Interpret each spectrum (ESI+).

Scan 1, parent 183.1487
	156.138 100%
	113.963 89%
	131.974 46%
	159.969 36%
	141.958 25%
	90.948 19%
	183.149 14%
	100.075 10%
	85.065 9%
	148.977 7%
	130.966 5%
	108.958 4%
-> Ion formula C10H19N2O+; adduct and structure open. This scan alone may not settle the call. Some main peaks are unassigned, so the spectrum may be mixed. Elutes at 165 s.

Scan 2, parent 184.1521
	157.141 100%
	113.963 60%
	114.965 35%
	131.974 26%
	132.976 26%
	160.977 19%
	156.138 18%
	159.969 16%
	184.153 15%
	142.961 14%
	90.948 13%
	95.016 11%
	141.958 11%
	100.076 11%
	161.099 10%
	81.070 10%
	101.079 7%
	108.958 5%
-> Tentative composition C10H19N2O+. What was isolated is the M+1 isotope of that ion. Elutes at 165 s.

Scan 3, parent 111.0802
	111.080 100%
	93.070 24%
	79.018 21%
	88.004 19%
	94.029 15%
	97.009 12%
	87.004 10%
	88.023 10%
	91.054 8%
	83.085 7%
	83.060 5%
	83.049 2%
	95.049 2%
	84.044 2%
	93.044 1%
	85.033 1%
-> C7H11O+; most likely C7H10O as [M+H]+. No structure assigned. Elutes at 166 s.

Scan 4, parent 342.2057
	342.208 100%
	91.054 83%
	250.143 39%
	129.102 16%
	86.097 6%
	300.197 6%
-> By mass alone: 129.102 C6H13N2O+, 91.054 C7H7+, 86.097 C5H12N+. Elutes at 168 s.

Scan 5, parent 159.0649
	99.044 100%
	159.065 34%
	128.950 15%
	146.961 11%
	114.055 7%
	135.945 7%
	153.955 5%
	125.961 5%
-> Tentative composition C7H11O4+. Estimated probability 0.53. Elutes at 170 s.
Annotated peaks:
  159.065 = precursor
  99.044 = C5H7O2+ loss of C2H4O2

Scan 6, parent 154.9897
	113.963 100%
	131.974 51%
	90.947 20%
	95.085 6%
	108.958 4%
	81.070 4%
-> Reads as inorganic or metal-containing ion. Estimated probability 0.80. Elutes at 175 s.

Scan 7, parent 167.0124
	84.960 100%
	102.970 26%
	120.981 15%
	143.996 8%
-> Reads as inorganic or metal-containing ion. Estimated probability 0.80. Elutes at 179 s.

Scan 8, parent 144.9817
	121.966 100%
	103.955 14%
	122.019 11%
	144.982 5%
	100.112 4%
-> Reads as inorganic or metal-containing ion. Estimated probability 0.80. Elutes at 184 s.

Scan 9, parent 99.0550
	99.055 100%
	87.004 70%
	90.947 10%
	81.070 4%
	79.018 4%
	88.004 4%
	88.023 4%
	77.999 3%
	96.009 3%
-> Tentative composition C4H7N2O+. Elutes at 185 s.

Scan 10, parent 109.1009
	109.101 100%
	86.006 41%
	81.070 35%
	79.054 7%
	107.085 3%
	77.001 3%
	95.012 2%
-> Ion formula C8H13+; adduct and structure open. Estimated probability 1.00. Elutes at 186 s.
Ranked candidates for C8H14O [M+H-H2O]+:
  bicyclo[4.2.0]octan-1-ol, OC12CCCCC1CC2 0.06
  1-prop-1-enylcyclopentan-1-ol, CC=CC1(O)CCCC1 0.03
  other 0.91
Annotated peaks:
  109.101 = precursor
  81.070 = C6H9+ loss of C2H4
  79.054 = C6H7+ loss of C2H6

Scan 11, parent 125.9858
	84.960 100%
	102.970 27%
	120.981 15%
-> Probably not a sample metabolite as such: calcium adduct ion, CaC3H4NO2+. Estimated probability 0.65. Elutes at 186 s.

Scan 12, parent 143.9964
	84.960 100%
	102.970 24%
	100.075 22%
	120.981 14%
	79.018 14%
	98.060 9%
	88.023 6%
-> Probably not a sample metabolite as such: calcium adduct ion, CaC3H6NO3+. Estimated probability 0.58. Elutes at 186 s.

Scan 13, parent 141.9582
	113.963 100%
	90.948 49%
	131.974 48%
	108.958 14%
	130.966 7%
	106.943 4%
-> Reads as inorganic or metal-containing ion. Estimated probability 0.80. Elutes at 187 s.

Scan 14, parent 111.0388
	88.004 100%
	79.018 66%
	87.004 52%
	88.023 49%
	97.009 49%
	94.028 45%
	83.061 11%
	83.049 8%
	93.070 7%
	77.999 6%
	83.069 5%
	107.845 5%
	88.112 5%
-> No confident match or formula. Elutes at 190 s.

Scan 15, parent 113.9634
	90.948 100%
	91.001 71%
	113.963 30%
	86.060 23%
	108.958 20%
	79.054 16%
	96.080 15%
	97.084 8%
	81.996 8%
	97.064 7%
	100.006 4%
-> No confident match or formula. Elutes at 190 s.

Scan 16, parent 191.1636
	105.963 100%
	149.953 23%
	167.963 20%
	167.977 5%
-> Ion formula C10H23O3+; adduct and structure open. This scan alone may not settle the call. Some main peaks are unassigned, so the spectrum may be mixed. Elutes at 196 s.

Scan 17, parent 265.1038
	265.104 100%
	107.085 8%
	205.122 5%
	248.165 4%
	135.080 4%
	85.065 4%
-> Tentative composition C12H18NaO5+. Estimated probability 0.62. Elutes at 196 s.
Ranked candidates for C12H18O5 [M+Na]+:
  CCOC(=O)C1CC2C(O)C1OC(=O)C2(C)C 0.14
  other 0.86
Annotated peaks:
  265.104 = precursor
  135.080 = C9H11O+
  107.085 = C8H11+
  85.065 = C5H9O+

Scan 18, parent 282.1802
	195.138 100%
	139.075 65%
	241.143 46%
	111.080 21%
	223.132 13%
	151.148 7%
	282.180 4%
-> By mass alone: 151.148 C11H19+, 111.080 C7H11O+. Elutes at 198 s.

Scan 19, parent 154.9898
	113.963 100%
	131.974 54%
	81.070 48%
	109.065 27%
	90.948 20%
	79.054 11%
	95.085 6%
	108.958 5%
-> Probably not a sample metabolite as such: iron adduct ion, FeC4H7N2O+. Estimated probability 0.91. Elutes at 202 s.

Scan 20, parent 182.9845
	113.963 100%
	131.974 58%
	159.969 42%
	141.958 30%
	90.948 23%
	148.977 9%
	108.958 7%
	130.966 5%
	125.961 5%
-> Reads as inorganic or metal-containing ion. Estimated probability 0.80. Elutes at 205 s.

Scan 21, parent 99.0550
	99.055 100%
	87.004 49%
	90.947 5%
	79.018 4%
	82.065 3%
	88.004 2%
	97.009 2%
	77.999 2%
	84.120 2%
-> Tentative composition C4H7N2O+. Elutes at 208 s.

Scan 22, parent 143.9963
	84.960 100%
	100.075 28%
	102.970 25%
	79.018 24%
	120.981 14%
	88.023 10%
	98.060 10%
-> Probably not a sample metabolite as such: calcium adduct ion, CaC3H6NO3+. Estimated probability 0.58. Elutes at 211 s.

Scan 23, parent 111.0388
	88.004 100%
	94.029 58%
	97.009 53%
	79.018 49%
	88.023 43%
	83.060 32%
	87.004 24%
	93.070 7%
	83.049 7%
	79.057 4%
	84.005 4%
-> No confident match or formula. Elutes at 215 s.

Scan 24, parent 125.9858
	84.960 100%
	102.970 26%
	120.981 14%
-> Probably not a sample metabolite as such: calcium adduct ion, CaC3H4NO2+. Estimated probability 0.65. Elutes at 216 s.

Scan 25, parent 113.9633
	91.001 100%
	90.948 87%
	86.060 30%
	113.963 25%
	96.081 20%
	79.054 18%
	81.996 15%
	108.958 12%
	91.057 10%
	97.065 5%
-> Unknown. Elutes at 217 s.

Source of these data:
Organism or sample type: Homo sapiens
Instrument: Q Exactive
Material: tooth powder
Extract: methanol-water (1:1)
Method: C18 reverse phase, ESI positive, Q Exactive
Clinical group: no disease reported
Study: phase2 1000 teeth
Keywords: Teeth, Stains
